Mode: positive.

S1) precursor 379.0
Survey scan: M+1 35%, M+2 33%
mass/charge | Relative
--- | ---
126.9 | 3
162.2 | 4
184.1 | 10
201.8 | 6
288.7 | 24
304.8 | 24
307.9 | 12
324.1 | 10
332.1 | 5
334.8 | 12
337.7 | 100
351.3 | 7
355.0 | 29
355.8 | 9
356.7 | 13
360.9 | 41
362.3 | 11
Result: Likely inorganic or metal-containing ion. (p = 0.65). Retention time: 9.4 min. CE 35.

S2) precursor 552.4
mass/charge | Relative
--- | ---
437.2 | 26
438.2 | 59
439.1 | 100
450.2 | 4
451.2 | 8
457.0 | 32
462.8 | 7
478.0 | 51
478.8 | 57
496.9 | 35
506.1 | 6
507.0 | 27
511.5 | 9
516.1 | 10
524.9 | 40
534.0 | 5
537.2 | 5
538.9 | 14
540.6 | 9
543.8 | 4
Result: Likely multiply charged ion. This ion alone may not settle the call. (p = 0.90) The spectrum may be mixed. Retention time: 9.9 min. CE 35.

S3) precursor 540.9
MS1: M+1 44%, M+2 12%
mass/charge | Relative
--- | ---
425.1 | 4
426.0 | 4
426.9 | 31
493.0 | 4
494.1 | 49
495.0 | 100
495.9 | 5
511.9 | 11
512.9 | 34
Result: Likely inorganic or metal-containing ion. (p = 0.65). Retention time: 9.9 min. CE 35.

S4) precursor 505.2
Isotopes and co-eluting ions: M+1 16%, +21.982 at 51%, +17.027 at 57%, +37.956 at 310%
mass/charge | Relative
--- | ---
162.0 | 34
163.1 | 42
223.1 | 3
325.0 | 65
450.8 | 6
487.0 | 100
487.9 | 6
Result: Best ion formula, uncertain: C18H33O16+. Retention time: 12.2 min. CE 35.

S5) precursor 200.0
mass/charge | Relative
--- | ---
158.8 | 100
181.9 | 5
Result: Likely inorganic or metal-containing ion. (p = 0.65). Retention time: 16.2 min. CE 35.

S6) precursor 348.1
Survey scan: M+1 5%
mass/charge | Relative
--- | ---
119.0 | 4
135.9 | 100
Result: Likely inorganic or metal-containing ion. (p = 0.65). Retention time: 12.2 min. CE 35.

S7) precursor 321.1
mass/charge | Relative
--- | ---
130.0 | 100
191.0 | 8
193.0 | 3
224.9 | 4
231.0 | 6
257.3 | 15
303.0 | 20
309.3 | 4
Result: Likely multiply charged ion. This ion alone may not settle the call. (p = 0.90). Retention time: 13.4 min. CE 35.

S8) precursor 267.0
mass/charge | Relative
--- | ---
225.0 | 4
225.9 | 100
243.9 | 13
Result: Likely inorganic or metal-containing ion. (p = 0.65). Retention time: 10.0 min. CE 35.

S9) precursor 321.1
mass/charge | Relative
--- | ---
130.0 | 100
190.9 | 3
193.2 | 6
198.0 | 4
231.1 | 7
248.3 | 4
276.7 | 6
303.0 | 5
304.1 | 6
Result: Likely multiply charged ion. This ion alone may not settle the call. (p = 0.90). Retention time: 18.9 min. CE 35.

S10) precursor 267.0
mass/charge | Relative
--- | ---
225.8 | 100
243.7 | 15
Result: Likely inorganic or metal-containing ion. (p = 0.80) The spectrum may be mixed. Retention time: 9.6 min. CE 35.

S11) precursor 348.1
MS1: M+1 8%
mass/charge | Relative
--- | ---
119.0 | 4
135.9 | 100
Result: Likely inorganic or metal-containing ion. (p = 0.65). Retention time: 18.2 min. CE 35.

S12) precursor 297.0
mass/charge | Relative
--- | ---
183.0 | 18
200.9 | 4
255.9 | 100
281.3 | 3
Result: Likely inorganic or metal-containing ion. (p = 0.65). Retention time: 9.2 min. CE 35.

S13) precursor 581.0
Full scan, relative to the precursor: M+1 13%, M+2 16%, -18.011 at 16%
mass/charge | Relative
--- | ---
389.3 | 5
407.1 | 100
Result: Tentatively Uridine 5'-diphosphoglucuronic acid, O=C(O)C1OC(OP(=O)(O)OP(=O)(O)OCC2OC(n3ccc(=O)[nH]c3=O)C(O)C2O)C(O)C(O)C1O or a related isomer (C15H22N2O18P2, [M+H]+). (p = 0.56). Retention time: 13.6 min. CE 35.

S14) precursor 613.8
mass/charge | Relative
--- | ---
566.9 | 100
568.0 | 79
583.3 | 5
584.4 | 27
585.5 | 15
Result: Likely inorganic or metal-containing ion. (p = 0.65) The spectrum may be mixed. Retention time: 9.9 min. CE 35.

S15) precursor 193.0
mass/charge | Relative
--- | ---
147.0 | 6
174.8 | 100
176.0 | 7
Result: Likely inorganic or metal-containing ion. (p = 0.65). Retention time: 18.7 min. CE 35.

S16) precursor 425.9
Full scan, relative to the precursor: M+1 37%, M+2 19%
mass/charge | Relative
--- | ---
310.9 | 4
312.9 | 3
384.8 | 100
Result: Likely inorganic or metal-containing ion. (p = 0.65). Retention time: 9.8 min. CE 35.

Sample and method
Listed for the study as a whole: food metagenome, blank sample
Instrument: LTQ-FT (Thermo Fisher Scientific)
Run details: food: Tofu; organism: food metagenome
Title: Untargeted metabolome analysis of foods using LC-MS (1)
